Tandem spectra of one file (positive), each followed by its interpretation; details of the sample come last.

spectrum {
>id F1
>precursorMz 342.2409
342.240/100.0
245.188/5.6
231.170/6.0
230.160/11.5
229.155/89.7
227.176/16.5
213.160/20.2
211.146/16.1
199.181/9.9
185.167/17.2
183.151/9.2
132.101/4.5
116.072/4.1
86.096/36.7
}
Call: [M+H]+ of C17H31N3O4; a weak lead is diprotin A, CCC(C)C(N)C(=O)N1CCCC1C(=O)NC(C(=O)O)C(C)CC or something close to it. Likely class: Carboxylic acids and derivatives. tR 2.7 min.
Chance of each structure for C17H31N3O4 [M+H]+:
  diprotin A, CCC(C)C(N)C(=O)N1CCCC1C(=O)NC(C(=O)O)C(C)CC: 0.16
  not listed: 0.84
Annotated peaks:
  342.240 precursor
  231.170 C11H23N2O3+
  229.155 C11H21N2O3+
  227.176 C12H23N2O2+
  213.160 C11H21N2O2+
  199.181 C11H23N2O+
  183.151 C10H19N2O+
  132.101 C6H14NO2+
  116.072 C5H10NO2+
  86.096 C5H12N+

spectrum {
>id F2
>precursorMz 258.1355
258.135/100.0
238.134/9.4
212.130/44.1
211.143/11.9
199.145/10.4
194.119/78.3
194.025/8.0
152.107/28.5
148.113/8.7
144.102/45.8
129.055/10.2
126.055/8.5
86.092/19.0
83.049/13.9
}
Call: Tentative composition C12H20NO5+. Likely class: Carboxylic acids and derivatives. tR 2.9 min.
Annotated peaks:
  258.135 precursor
  194.119 C11H16NO2+
  152.107 C9H14NO+
  144.102 C7H14NO2+
  129.055 C6H9O3+
  126.055 C6H8NO2+
  83.049 C5H7O+

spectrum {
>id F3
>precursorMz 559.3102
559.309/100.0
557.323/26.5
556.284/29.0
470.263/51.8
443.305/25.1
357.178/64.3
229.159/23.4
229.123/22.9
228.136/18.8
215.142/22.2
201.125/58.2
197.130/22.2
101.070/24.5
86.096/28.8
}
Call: Ion C24H43N6O9+, likely [M+H]+ of C24H42N6O9; structure open. tR 2.7 min.
Annotated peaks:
  559.309 precursor
  470.263 C21H36N5O7+
  357.178 C15H25N4O6+
  229.159 C16H21O+
  229.123 C15H17O2+
  215.142 C13H17N3+•
  201.125 C12H15N3+•
  101.070 C4H9N2O+
  86.096 C5H12N+

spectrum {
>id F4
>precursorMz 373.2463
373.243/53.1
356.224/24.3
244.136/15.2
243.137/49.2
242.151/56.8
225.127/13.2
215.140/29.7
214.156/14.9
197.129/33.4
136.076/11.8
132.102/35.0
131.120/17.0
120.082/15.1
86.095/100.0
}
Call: The ion is C17H33N4O5+. tR 2.7 min.
Annotated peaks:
  373.243 precursor
  242.151 C11H20N3O3+
  215.140 C10H19N2O3+
  197.129 C10H17N2O2+
  136.076 C8H10NO+
  132.102 C6H14NO2+

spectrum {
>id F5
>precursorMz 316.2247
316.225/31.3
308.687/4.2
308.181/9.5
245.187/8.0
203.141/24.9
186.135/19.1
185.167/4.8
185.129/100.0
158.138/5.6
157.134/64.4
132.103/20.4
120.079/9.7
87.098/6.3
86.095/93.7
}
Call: Ion C15H30N3O4+, likely [M+H]+ of C15H29N3O4; structure open. This scan alone may not settle the call. tR 2.7 min.
Annotated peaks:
  316.225 precursor
  245.187 C12H25N2O3+
  203.141 C12H17N3+•
  185.129 C9H17N2O2+
  157.134 C8H17N2O+

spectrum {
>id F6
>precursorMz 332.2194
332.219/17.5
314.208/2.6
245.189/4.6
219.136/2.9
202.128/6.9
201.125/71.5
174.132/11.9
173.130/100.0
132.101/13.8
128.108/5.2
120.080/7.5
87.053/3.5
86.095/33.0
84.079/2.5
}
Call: The ion is C15H30N3O5+. This scan alone may not settle the call. tR 2.6 min.

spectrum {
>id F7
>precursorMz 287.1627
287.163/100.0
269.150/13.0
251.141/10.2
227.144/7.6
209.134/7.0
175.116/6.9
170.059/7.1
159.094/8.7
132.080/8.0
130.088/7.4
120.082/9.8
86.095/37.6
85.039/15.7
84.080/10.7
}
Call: Mass differences fit 2 H2O to 251.141. Low-mass fragments fit 120.082 C8H10N+, 85.039 C3H5N2O+, 84.080 C5H10N+. No formula scored well. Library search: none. tR 2.5 min.

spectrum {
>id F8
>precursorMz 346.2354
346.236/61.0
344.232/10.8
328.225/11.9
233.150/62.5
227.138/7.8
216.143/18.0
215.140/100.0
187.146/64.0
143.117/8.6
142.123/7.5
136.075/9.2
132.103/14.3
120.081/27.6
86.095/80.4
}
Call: [M+H]+ of C16H31N3O5; a weak lead is Ile-Thr-Leu, CCC(C)C(N)C(=O)NC(C(=O)NC(CC(C)C)C(=O)O)C(C)O or something close to it. Likely class: Polypeptides. tR 2.6 min.
Annotated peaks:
  346.236 precursor
  328.225 C16H30N3O4+
  233.150 C10H21N2O4+
  227.138 C11H19N2O3+
  215.140 C10H19N2O3+
  142.123 C8H16NO+
  136.075 C8H10NO+
  120.081 C8H10N+

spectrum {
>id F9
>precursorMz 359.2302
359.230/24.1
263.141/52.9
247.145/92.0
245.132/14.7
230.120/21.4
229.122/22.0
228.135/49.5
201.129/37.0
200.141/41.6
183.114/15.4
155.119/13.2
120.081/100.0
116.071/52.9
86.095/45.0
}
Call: Tentative composition C16H31N4O5+. tR 2.6 min.
Annotated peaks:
  359.230 precursor
  247.145 C14H19N2O2+
  228.135 C10H18N3O3+
  201.129 C14H17O+
  183.114 C9H15N2O2+
  120.081 C8H10N+
  116.071 C5H10NO2+

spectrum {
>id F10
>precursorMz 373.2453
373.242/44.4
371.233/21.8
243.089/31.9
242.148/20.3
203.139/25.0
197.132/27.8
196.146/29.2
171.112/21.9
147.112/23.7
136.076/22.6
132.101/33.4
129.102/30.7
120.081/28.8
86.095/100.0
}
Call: Tentative composition C17H33N4O5+. tR 2.5 min.
Annotated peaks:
  373.242 precursor
  203.139 C9H19N2O3+
  197.132 C15H17+
  171.112 C8H15N2O2+
  147.112 C6H15N2O2+
  136.076 C8H10NO+
  129.102 C6H13N2O+
  120.081 C8H10N+

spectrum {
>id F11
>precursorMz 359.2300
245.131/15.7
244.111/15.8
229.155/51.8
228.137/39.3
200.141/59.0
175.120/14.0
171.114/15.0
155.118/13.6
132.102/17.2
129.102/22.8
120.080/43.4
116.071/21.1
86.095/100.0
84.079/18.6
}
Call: Ion C16H31N4O5+, likely [M+H]+ of C16H30N4O5; structure open. tR 2.5 min.
Annotated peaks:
  229.155 C11H21N2O3+
  171.114 C8H15N2O2+
  155.118 C8H15N2O+
  132.102 C6H14NO2+
  129.102 C6H13N2O+
  116.071 C5H10NO2+

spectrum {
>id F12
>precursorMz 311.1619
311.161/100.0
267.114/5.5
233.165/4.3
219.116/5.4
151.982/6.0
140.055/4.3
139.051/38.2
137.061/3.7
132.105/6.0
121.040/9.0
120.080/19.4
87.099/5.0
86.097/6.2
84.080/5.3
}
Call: Tentative composition C15H23N2O5+. This ion alone may not settle the call. tR 2.9 min.
Annotated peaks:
  311.161 precursor
  233.165 C14H21N2O+
  139.051 C6H7N2O2+
  137.061 C8H9O2+
  121.040 C6H5N2O+
  120.080 C8H10N+
  86.097 C5H12N+

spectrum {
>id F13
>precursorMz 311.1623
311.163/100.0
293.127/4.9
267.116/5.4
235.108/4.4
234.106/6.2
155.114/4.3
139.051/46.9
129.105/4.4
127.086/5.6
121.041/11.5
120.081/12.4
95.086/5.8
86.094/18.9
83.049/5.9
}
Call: Low-mass fragments fit 120.081 C8H10N+, 95.086 C7H11+. No formula scored well. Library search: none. tR 2.9 min.

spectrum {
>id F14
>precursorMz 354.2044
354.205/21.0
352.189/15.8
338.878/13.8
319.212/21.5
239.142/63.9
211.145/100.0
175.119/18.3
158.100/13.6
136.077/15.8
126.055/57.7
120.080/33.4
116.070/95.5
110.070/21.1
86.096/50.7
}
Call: Ion C17H28N3O5+, likely [M+H]+ of C17H27N3O5; structure open. tR 2.9 min.
Annotated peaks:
  354.205 precursor
  239.142 C15H17N3+•
  211.145 C11H19N2O2+
  126.055 C6H8NO2+
  120.080 C8H10N+
  116.070 C5H10NO2+
  86.096 C5H12N+

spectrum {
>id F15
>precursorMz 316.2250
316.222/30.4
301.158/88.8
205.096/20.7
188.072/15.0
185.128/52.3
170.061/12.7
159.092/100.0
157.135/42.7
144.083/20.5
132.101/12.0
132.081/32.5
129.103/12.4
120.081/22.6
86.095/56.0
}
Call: Tentative composition C15H30N3O4+. tR 2.7 min.

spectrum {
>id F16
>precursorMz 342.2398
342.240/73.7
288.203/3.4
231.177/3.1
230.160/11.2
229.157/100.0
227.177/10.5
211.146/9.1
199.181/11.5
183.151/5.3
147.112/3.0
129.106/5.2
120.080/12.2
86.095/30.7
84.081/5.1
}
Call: Ion C17H32N3O4+, likely [M+H]+ of C17H31N3O4; structure open. This scan alone may not settle the call. tR 2.6 min.
Chance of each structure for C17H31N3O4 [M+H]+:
  Ile-Ile-Pro, CCC(C)C(N)C(=O)NC(C(=O)N1CCCC1C(=O)O)C(C)CC: 0.13
  diprotin A, CCC(C)C(N)C(=O)N1CCCC1C(=O)NC(C(=O)O)C(C)CC: 0.09
  Leu-Ile-Pro, CCC(C)C(NC(=O)C(N)CC(C)C)C(=O)N1CCCC1C(=O)O: 0.07
  Ile-Leu-Pro, CCC(C)C(N)C(=O)NC(CC(C)C)C(=O)N1CCCC1C(=O)O: 0.05
  Leu-Leu-Pro, CC(C)CC(N)C(=O)NC(CC(C)C)C(=O)N1CCCC1C(=O)O: 0.05
  not listed: 0.61
Annotated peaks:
  342.240 precursor
  229.157 C14H19N3+•
  227.177 C12H23N2O2+
  199.181 C11H23N2O+
  84.081 C5H10N+

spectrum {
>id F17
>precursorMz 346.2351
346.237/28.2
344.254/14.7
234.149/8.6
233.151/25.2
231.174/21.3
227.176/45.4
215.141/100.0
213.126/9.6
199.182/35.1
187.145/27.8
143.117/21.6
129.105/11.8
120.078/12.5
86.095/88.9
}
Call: [M+H]+ of C16H31N3O5; a weak lead is Ile-Thr-Leu, CCC(C)C(N)C(=O)NC(C(=O)NC(CC(C)C)C(=O)O)C(C)O or something close to it. Likely class: Polypeptides. tR 2.7 min.
Annotated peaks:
  346.237 precursor
  234.149 C14H20NO2+
  233.151 C10H21N2O4+
  231.174 C14H21N3+•
  227.176 C12H23N2O2+
  215.141 C13H17N3+•
  199.182 C11H23N2O+
  187.145 C9H19N2O2+
  143.117 C7H15N2O+

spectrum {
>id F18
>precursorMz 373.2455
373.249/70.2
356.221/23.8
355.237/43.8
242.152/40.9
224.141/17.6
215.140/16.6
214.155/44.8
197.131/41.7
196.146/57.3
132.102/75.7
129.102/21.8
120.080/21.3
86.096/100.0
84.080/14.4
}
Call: Tentative formulas, best first: C17H33N4O5+ 0.81. Top candidate: [M+H]+ of C17H32N4O5. Under C17H33N4O5+: fragment formulas: 215.140 C10H19N2O3+, 214.155 C10H20N3O2+, 196.146 C10H18N3O+, 132.102 C6H14NO2+, 129.102 C6H13N2O+, 120.080 C8H10N+, 86.096 C5H12N+. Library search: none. tR 2.6 min.

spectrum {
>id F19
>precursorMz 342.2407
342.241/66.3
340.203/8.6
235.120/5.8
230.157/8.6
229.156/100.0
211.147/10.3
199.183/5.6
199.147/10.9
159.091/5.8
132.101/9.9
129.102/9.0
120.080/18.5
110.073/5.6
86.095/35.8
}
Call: Ion C17H32N3O4+, likely [M+H]+ of C17H31N3O4; structure open. This scan alone may not settle the call. tR 2.7 min.
Chance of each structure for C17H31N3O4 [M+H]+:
  Ile-Ile-Pro, CCC(C)C(N)C(=O)NC(C(=O)N1CCCC1C(=O)O)C(C)CC: 0.11
  Ile-Leu-Pro, CCC(C)C(N)C(=O)NC(CC(C)C)C(=O)N1CCCC1C(=O)O: 0.11
  Leu-Leu-Pro, CC(C)CC(N)C(=O)NC(CC(C)C)C(=O)N1CCCC1C(=O)O: 0.09
  diprotin A, CCC(C)C(N)C(=O)N1CCCC1C(=O)NC(C(=O)O)C(C)CC: 0.08
  not listed: 0.61
Annotated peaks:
  342.241 precursor
  229.156 C11H21N2O3+
  199.147 C15H19+
  159.091 C10H11N2+
  129.102 C6H13N2O+

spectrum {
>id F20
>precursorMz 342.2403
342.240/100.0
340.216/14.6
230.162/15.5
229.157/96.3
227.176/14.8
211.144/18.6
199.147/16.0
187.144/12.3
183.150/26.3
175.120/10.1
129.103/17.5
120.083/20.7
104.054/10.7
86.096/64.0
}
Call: Likely diprotin A, CCC(C)C(N)C(=O)N1CCCC1C(=O)NC(C(=O)O)C(C)CC or a close isomer (C17H31N3O4, [M+H]+). tR 2.7 min.
Chance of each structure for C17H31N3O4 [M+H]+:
  diprotin A, CCC(C)C(N)C(=O)N1CCCC1C(=O)NC(C(=O)O)C(C)CC: 0.22
  Ile-Ile-Pro, CCC(C)C(N)C(=O)NC(C(=O)N1CCCC1C(=O)O)C(C)CC: 0.07
  Leu-Pro-Ile, CCC(C)C(NC(=O)C1CCCN1C(=O)C(N)CC(C)C)C(=O)O: 0.05
  not listed: 0.66
Annotated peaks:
  342.240 precursor
  229.157 C14H19N3+•
  227.176 C12H23N2O2+
  211.144 C11H19N2O2+
  187.144 C9H19N2O2+
  183.150 C10H19N2O+
  129.103 C6H13N2O+
  86.096 C5H12N+

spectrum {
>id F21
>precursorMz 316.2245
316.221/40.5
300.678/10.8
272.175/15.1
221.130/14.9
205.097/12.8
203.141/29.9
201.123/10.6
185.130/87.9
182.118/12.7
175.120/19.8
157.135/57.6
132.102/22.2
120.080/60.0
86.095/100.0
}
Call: Tentative composition C15H30N3O4+. This scan alone may not settle the call. tR 2.6 min.
Chance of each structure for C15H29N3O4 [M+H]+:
  Leu-Ala-Leu, CC(C)CC(N)C(=O)NC(C)C(=O)NC(CC(C)C)C(=O)O: 0.11
  Ala-Ile-Ile, CCC(C)C(NC(=O)C(NC(=O)C(C)N)C(C)CC)C(=O)O: 0.03
  Ile-Ala-Ile, CCC(C)C(N)C(=O)NC(C)C(=O)NC(C(=O)O)C(C)CC: 0.03
  not listed: 0.83
Annotated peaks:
  316.221 precursor
  203.141 C12H17N3+•
  201.123 C9H17N2O3+
  185.130 C9H17N2O2+
  182.118 C10H16NO2+
  132.102 C6H14NO2+
  120.080 C8H10N+

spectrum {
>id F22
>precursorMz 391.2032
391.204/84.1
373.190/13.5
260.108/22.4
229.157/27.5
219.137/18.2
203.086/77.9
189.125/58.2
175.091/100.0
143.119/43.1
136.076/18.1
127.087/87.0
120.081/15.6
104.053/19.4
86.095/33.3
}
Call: Ion C16H31N4O5S+, likely [M+H]+ of C16H30N4O5S; structure open. tR 2.5 min.
Chance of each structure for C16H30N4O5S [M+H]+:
  CCC(C)C(NC(=O)CNC(=O)C(CCSC)NC(=O)C(C)N)C(=O)O (in silico): 0.06
  CCC(C)C(NC(=O)CNC(=O)C(CCSC)NC(=O)CCN)C(=O)O: 0.06
  not listed: 0.88
Annotated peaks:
  391.204 precursor
  373.190 C16H29N4O4S+
  260.108 C10H18N3O3S+
  229.157 C14H19N3+•
  219.137 C14H19O2+
  189.125 C8H17N2O3+
  175.091 C7H15N2OS+
  136.076 C8H10NO+
  127.087 C6H11N2O+
  120.081 C8H10N+
  104.053 C4H10NS+

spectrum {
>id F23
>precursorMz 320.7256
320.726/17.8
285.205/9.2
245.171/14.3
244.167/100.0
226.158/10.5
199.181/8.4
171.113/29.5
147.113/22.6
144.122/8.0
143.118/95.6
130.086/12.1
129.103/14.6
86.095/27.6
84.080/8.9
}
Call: Low-mass fragments fit 84.080 C5H10N+. No formula scored well. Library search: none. tR 2.5 min.

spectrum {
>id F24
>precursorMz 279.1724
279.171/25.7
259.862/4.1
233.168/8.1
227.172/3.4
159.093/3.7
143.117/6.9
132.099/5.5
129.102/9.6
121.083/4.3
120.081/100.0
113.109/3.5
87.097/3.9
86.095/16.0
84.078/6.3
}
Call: [M+H]+ of C15H22N2O3; a weak lead is Phenylalanylisoleucine, CCC(C)C(NC(=O)C(N)Cc1ccccc1)C(=O)O or something close to it. Likely class: Carboxylic acids and derivatives. This scan alone may not settle the call. tR 2.5 min.
Chance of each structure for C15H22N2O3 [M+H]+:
  Phenylalanylisoleucine, CCC(C)C(NC(=O)C(N)Cc1ccccc1)C(=O)O: 0.09
  CC(C)(C)C(NC(=O)C(N)Cc1ccccc1)C(=O)O: 0.04
  not listed: 0.87
Annotated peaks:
  279.171 precursor
  129.102 C6H13N2O+
  120.081 C8H10N+

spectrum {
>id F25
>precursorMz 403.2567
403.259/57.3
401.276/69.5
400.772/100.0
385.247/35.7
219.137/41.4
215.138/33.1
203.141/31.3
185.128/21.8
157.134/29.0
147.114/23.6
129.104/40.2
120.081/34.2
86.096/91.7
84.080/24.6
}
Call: Low-mass fragments fit 120.081 C8H10N+, 86.096 C5H12N+, 84.080 C5H10N+. No formula scored well. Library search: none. tR 2.5 min.

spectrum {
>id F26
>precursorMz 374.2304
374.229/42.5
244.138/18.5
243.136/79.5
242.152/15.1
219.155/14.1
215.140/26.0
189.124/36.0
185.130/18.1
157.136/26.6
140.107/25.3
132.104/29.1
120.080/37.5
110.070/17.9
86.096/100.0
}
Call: Tentative composition C17H32N3O6+. tR 2.8 min.
Annotated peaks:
  243.136 C14H17N3O+•
  215.140 C10H19N2O3+
  189.124 C8H17N2O3+
  140.107 C8H14NO+
  120.080 C8H10N+
  86.096 C5H12N+

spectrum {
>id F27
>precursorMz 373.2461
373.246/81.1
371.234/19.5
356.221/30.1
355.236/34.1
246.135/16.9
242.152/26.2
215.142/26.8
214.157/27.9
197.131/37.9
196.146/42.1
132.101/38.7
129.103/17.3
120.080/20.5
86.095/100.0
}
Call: The ion is C17H33N4O5+. tR 2.5 min.
Annotated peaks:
  373.246 precursor
  356.221 C17H30N3O5+
  355.236 C17H31N4O4+
  246.135 C11H20NO5+
  132.101 C6H14NO2+
  129.103 C6H13N2O+
  120.080 C8H10N+

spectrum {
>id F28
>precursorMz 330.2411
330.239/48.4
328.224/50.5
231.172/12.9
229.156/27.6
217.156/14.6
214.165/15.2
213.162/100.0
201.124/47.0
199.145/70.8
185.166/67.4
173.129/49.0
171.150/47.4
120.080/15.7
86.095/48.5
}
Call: Ion C16H32N3O4+, likely [M+H]+ of C16H31N3O4; structure open. tR 2.5 min.
Annotated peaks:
  330.239 precursor
  231.172 C11H23N2O3+
  229.156 C11H21N2O3+
  217.156 C10H21N2O3+
  201.124 C9H17N2O3+
  199.145 C10H19N2O2+
  185.166 C10H21N2O+
  173.129 C8H17N2O2+
  171.150 C9H19N2O+

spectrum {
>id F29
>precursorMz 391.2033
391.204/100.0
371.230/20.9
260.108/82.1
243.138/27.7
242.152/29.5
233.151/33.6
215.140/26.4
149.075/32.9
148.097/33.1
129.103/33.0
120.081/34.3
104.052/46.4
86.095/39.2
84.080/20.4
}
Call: Ion C16H31N4O5S+, likely [M+H]+ of C16H30N4O5S; structure open. tR 2.4 min.
Chance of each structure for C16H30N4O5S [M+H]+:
  Met-Gln-Leu, CSCCC(N)C(=O)NC(CCC(N)=O)C(=O)NC(CC(C)C)C(=O)O: 0.06
  Met-Gln-Ile, CCC(C)C(NC(=O)C(CCC(N)=O)NC(=O)C(N)CCSC)C(=O)O: 0.05
  not listed: 0.89
Annotated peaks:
  391.204 precursor
  243.138 C14H17N3O+•
  233.151 C10H21N2O4+
  215.140 C10H19N2O3+
  149.075 C5H13N2OS+
  148.097 C6H14NO3+
  129.103 C6H13N2O+
  120.081 C8H10N+
  104.052 C4H10NS+

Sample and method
Source: Mus musculus
Mass spectrometer: maXis
Sample: genotype: Iga knockout; health: obese no IgA; treatment: high-fat diet; antibiotics: none; method: reverse phase C18, ESI positive, maXis Impact HD; time: 11 months; material: feces; extract: ethanol-water (9:1); strain: C57Bl/6
Title: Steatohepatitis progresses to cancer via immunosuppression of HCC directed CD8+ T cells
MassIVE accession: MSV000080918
